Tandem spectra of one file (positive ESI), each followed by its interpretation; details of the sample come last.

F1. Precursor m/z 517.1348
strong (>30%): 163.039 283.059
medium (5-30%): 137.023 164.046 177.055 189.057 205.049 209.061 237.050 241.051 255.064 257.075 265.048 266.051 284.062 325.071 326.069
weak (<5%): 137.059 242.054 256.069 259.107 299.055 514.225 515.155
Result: Ion formula probably C25H25O12+. This ion alone may not settle the call. Observed at 3.6 min.
Annotated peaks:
- 137.023 C7H5O3+
- 163.039 C9H7O3+
- 177.055 C10H9O3+
- 205.049 C11H9O4+
- 209.061 C14H9O2+
- 241.051 C14H9O4+
- 325.071 C18H13O6+

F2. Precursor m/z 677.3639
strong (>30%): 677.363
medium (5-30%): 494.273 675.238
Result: C34H50N6NaO7+; most likely C34H50N6O7 as [M+Na]+. No structure assigned. This ion alone may not settle the call. Observed at 5.5 min.
Annotated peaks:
- 494.273 C22H39N4NaO7+•
- 677.363 precursor

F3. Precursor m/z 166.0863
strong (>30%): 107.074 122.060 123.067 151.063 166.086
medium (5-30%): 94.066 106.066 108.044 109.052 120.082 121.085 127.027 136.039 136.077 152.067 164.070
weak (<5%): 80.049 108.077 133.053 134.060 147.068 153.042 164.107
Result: C9H12NO2+; most likely C9H11NO2 as [M+H]+. No structure assigned. Observed at 0.4 min.
Annotated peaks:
- 80.049 C5H6N+
- 107.074 C7H9N+•
- 108.044 C6H6NO+
- 120.082 C8H10N+
- 122.060 C7H8NO+
- 123.067 C7H9NO+•
- 134.060 C8H8NO+
- 136.039 C7H6NO2+
- 136.077 C8H10NO+
- 151.063 C8H9NO2+•
- 166.086 precursor

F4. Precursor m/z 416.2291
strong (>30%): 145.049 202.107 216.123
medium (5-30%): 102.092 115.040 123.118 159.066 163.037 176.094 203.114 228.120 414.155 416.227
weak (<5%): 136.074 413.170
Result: C20H34NO8+; most likely C20H33NO8 as [M+H]+. No structure assigned. A better scan would help confirm this. Observed at 3.4 min.
Annotated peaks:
- 102.092 C5H12NO+
- 123.118 C9H15+
- 145.049 C6H9O4+
- 159.066 C7H11O4+
- 202.107 C9H16NO4+
- 216.123 C10H18NO4+
- 416.227 precursor

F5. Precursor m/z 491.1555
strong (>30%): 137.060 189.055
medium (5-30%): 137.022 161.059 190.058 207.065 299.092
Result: Ion formula probably C24H27O11+. Observed at 4.0 min.
Annotated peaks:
- 137.060 C8H9O2+
- 161.059 C10H9O2+
- 189.055 C11H9O3+
- 207.065 C11H11O4+
- 299.092 C17H15O5+

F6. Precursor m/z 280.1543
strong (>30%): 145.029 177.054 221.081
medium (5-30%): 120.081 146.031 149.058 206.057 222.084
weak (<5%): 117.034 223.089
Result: Ion formula C15H22NO4+; adduct and structure open. Class: Fatty Acyls. A better scan would help confirm this. Observed at 2.8 min.
Annotated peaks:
- 117.034 C8H5O+
- 120.081 C8H10N+
- 145.029 C9H5O2+
- 221.081 C12H13O4+

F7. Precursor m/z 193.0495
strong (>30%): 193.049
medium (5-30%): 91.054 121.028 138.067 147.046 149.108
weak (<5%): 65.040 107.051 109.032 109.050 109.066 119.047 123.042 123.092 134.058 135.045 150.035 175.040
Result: Ion formula probably C10H9O4+. Observed at 3.2 min.

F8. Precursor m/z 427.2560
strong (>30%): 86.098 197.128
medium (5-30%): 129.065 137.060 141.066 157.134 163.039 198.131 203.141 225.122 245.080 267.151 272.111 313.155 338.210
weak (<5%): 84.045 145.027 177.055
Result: C20H35N4O6+; most likely C20H34N4O6 as [M+H]+. No structure assigned. Class: Polypeptides. Observed at 4.0 min.
Annotated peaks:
- 84.045 C4H6NO+
- 129.065 C5H9N2O2+
- 137.060 C8H9O2+
- 141.066 C6H9N2O2+
- 157.134 C8H17N2O+
- 163.039 C9H7O3+
- 177.055 C10H9O3+
- 197.128 C10H17N2O2+
- 203.141 C9H19N2O3+
- 267.151 C17H19N2O+
- 313.155 C18H21N2O3+
Possible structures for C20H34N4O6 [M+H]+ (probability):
- CC(C)CC(NC(=O)C(CC(C)C)NC(=O)C1CCC(=O)N1)C(=O)NC(C)C(=O)O (in silico), p=0.07
- CCC(C)C(NC(=O)C1CCC(=O)N1)C(=O)NC(C(=O)NC(C)C(=O)O)C(C)CC (in silico), p=0.05
- CCC(C)C(NC(=O)C1CCC(=O)N1)C(=O)NC(CC(C)C)C(=O)NC(C)C(=O)O (in silico), p=0.03
- not listed, p=0.85

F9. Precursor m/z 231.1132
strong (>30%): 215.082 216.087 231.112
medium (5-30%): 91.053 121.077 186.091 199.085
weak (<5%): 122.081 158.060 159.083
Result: C13H15N2O2+; most likely C13H14N2O2 as [M+H]+. No structure assigned. A better scan would help confirm this. Observed at 4.0 min.
Annotated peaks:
- 121.077 C7H9N2+
- 158.060 C10H8NO+
- 215.082 C12H11N2O2+
- 231.112 precursor
Possible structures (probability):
- CC1=NC(=Cc2ccc(N(C)C)cc2)C(=O)O1 as [M+H]+, p=0.12
- [4-(2,5-dioxopyrrol-1-yl)phenyl]-trimethylazanium, C[N+](C)(C)c1ccc(N2C(=O)C=CC2=O)cc1 as [M]+, p=0.11
- not listed, p=0.77

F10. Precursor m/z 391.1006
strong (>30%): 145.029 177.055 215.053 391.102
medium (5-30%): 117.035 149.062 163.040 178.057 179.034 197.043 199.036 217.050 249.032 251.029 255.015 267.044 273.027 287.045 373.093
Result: [M+Na]+ of C17H20O9; best candidate, uncertain: 3-O-Feruloylquinic acid, COc1cc(C=CC(=O)OC2CC(O)(C(=O)O)CC(O)C2O)ccc1O. Class: Organooxygen compounds. Observed at 3.4 min.
Annotated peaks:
- 145.029 C9H5O2+
- 163.040 C9H7O3+
- 177.055 C10H9O3+
- 179.034 C9H7O4+
- 197.043 C7H10NaO5+
- 199.036 C10H8NaO3+
- 215.053 C7H12NaO6+
- 217.050 C12H9O4+
- 255.015 C10H7O8+
- 391.102 precursor
Possible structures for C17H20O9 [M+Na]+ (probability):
- 3-O-Feruloylquinic acid, COc1cc(C=CC(=O)OC2CC(O)(C(=O)O)CC(O)C2O)ccc1O, p=0.70
- 4-Feruloylquinic acid, COc1cc(C=CC(=O)OC2C(O)CC(O)(C(=O)O)CC2O)ccc1O, p=0.09
- not listed, p=0.21

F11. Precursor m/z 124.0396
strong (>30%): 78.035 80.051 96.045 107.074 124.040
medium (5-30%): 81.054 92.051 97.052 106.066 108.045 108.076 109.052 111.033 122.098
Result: [M+H]+ of C6H5NO2; probably nicotinic acid, O=C(O)c1cccnc1 or a near isomer. Observed at 0.3 min.

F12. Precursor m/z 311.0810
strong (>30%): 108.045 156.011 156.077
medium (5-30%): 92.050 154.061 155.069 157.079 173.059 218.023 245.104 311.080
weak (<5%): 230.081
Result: [M+H]+ of C12H14N4O4S, probably Sulfadimethoxine, COc1cc(NS(=O)(=O)c2ccc(N)cc2)nc(OC)n1. Class: Benzene and substituted derivatives. Observed at 4.3 min.
Annotated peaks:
- 92.050 C6H6N+ (*c1ccc(N)cc1)
- 108.045 C6H6NO+
- 154.061 C6H8N3O2+ (*Nc1cc(OC)nc(OC)n1)
- 156.011 C6H6NO2S+ (*S(=O)(=O)c1ccc(N)cc1)
- 156.077 C6H10N3O2+ (*Nc1cc(OC)nc(OC)n1)
- 218.023 C6H8N3O4S+ (*S(=O)(=O)Nc1cc(OC)nc(OC)n1)
- 245.104 C12H13N4O2+
- 311.080 precursor
Possible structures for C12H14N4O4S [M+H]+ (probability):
- Sulfadimethoxine, COc1cc(NS(=O)(=O)c2ccc(N)cc2)nc(OC)n1, p=0.79
- sulphamoprine, COc1cc(OC)nc(NS(=O)(=O)c2ccc(N)cc2)n1, p=0.09
- Sulfadoxine, COc1ncnc(NS(=O)(=O)c2ccc(N)cc2)c1OC, p=0.05
- not listed, p=0.07

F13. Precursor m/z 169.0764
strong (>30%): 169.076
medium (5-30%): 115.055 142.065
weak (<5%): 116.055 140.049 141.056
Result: [M+H]+ of C11H8N2; best candidate, uncertain: Norharman, c1ccc2c(c1)[nH]c1cnccc12. Class: Indoles and derivatives. Observed at 3.0 min.
Annotated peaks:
- 115.055 C9H7+
- 140.049 C10H6N+
- 142.065 C10H8N+
- 169.076 precursor
Possible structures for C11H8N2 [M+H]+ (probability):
- Norharman, c1ccc2c(c1)[nH]c1cnccc12, p=0.58
- 5-Carboline, c1ccc2c(c1)[nH]c1ccncc12, p=0.05
- not listed, p=0.37

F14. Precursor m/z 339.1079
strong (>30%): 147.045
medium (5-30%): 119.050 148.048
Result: Tentatively 4-P-Coumaroylquinic acid, O=C(C=Cc1ccc(O)cc1)OC1C(O)CC(O)(C(=O)O)CC1O or a related isomer (C16H18O8, [M+H]+). Observed at 3.1 min.
Annotated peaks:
- 119.050 C8H7O+
- 147.045 C9H7O2+
Possible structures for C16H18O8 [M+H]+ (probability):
- O=C(C=Cc1ccc(O)cc1)OC1CC(O)(C(=O)O)CC(O)C1O, p=0.30
- 4-P-Coumaroylquinic acid, O=C(C=Cc1ccc(O)cc1)OC1C(O)CC(O)(C(=O)O)CC1O, p=0.12
- not listed, p=0.58

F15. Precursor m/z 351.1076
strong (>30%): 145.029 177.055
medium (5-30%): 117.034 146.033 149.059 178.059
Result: Ion formula C17H19O8+; adduct and structure open. Class: Cinnamic acids and derivatives. Observed at 3.9 min.
Annotated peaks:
- 117.034 C8H5O+
- 145.029 C9H5O2+
- 149.059 C9H9O2+
- 177.055 C10H9O3+
Possible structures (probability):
- 3-O-Feruloylquinic acid, COc1cc(C=CC(=O)OC2CC(O)(C(=O)O)CC(O)C2O)ccc1O as [M+H-H2O]+, p=0.30
- 3-Feruloyl-1,5-quinolactone, COc1cc(C=CC(=O)OC2CC3(O)CC(OC3=O)C2O)ccc1O as [M+H]+, p=0.10
- 4-Feruloyl-1,5-quinolactone, COc1cc(C=CC(=O)OC2C(O)CC3(O)CC2OC3=O)ccc1O as [M+H]+, p=0.08
- 4-Feruloylquinic acid, COc1cc(C=CC(=O)OC2C(O)CC(O)(C(=O)O)CC2O)ccc1O as [M+H-H2O]+, p=0.07
- COc1cc(C=CC(=O)OC2CC(C(=O)O)=CC(O)C2O)ccc1O as [M+H]+, p=0.04
- not listed, p=0.41

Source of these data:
Source given for the study: food metagenome
Acquired on: maXis
Study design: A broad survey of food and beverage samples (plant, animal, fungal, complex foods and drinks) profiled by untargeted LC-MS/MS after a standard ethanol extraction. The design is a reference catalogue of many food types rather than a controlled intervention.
Run details: food category: beverage_nonalcoholic; method: C18 reverse phase UHPLC, ESI positive, Bruker maXis impact HD; setting: liquid; extract: ethanol-water (9:1); material: beverage
Data set: GFOP - Food - Beverage - Data set 1
